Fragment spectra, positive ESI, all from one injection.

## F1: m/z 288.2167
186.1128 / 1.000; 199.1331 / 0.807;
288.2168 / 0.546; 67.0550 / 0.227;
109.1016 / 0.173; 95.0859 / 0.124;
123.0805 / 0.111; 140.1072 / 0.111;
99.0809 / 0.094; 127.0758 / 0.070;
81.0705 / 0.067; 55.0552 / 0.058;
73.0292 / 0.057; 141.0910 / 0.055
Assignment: Tentative composition C15H30NO4+. Observed at 140 s.
Fragment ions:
  m/z 288.2168 precursor
  m/z 199.1331 C11H19O3+
  m/z 186.1128 C9H16NO3+
  m/z 141.0910 C8H13O2+
  m/z 140.1072 C8H14NO+
  m/z 127.0758 C7H11O2+
  m/z 123.0805 C8H11O+
  m/z 109.1016 C8H13+
  m/z 99.0809 C6H11O+
  m/z 95.0859 C7H11+
  m/z 81.0705 C6H9+
  m/z 73.0292 C3H5O2+
  m/z 67.0550 C5H7+
  m/z 55.0552 C4H7+

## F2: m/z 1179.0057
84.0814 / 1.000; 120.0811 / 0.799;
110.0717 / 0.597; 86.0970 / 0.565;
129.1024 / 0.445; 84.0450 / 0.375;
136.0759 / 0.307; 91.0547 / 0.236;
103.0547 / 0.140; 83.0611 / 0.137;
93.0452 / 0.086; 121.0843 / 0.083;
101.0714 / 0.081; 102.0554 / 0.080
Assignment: By mass alone: 120.0811 C8H10N+, 110.0717 C5H8N3+, 103.0547 C8H7+, 102.0554 C4H8NO2+, 101.0714 C4H9N2O+, 93.0452 C5H5N2+, 91.0547 C7H7+, 86.0970 C5H12N+, 84.0814 C5H10N+, 84.0450 C4H6NO+, 83.0611 C4H7N2+. Observed at 362 s.

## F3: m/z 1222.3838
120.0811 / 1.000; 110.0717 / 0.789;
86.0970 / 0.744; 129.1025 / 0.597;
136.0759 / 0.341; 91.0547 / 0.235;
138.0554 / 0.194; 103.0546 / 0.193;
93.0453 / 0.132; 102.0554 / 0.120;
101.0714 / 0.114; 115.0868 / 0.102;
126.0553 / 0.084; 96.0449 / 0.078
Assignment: By mass alone: 138.0554 C7H8NO2+, 126.0553 C6H8NO2+, 120.0811 C8H10N+, 115.0868 C5H11N2O+, 110.0717 C5H8N3+, 103.0546 C8H7+, 102.0554 C4H8NO2+, 101.0714 C4H9N2O+, 96.0449 C5H6NO+, 93.0453 C5H5N2+, 91.0547 C7H7+, 86.0970 C5H12N+. Observed at 152 s.

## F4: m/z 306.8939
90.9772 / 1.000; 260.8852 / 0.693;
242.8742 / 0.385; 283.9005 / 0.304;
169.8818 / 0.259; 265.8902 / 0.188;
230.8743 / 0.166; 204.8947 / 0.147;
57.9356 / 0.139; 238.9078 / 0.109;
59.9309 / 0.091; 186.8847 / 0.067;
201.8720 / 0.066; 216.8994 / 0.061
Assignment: Reads as inorganic or metal-containing ion. Observed at 339 s.

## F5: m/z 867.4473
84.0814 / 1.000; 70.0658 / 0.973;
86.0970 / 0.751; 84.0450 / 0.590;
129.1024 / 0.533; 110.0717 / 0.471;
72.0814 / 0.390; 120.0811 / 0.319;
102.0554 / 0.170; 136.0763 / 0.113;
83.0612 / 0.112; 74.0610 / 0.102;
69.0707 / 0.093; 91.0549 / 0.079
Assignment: By mass alone: 136.0763 C8H10NO+, 120.0811 C8H10N+, 110.0717 C5H8N3+, 102.0554 C4H8NO2+, 91.0549 C7H7+, 86.0970 C5H12N+, 84.0814 C5H10N+, 84.0450 C4H6NO+, 83.0612 C4H7N2+, 74.0610 C3H8NO+, 72.0814 C4H10N+, 70.0658 C4H8N+, 69.0707 C5H9+. Observed at 148 s.

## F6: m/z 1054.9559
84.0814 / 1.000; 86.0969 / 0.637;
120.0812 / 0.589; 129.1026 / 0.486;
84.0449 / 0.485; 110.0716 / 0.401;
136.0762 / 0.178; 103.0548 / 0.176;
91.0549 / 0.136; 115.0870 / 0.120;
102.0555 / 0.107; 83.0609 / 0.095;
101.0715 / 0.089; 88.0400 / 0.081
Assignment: By mass alone: 136.0762 C8H10NO+, 129.1026 C6H13N2O+, 120.0812 C8H10N+, 115.0870 C5H11N2O+, 110.0716 C5H8N3+, 103.0548 C8H7+, 102.0555 C4H8NO2+, 101.0715 C4H9N2O+, 91.0549 C7H7+, 88.0400 C3H6NO2+, 86.0969 C5H12N+, 84.0814 C5H10N+, 84.0449 C4H6NO+, 83.0609 C4H7N2+. Observed at 362 s.

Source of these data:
Organism: Mus musculus
Instrument: Q Exactive Plus
Run details: extract: methanol-water then dichloromethane-methanol; health: influenza; material: lung tissue; treatment: influenza A virus infection; method: C8 reverse phase, positive polarity, ddMS2, Q Exactive Plus; latitude and longitude as deposited: 35.19 N, 97.44 W
Title: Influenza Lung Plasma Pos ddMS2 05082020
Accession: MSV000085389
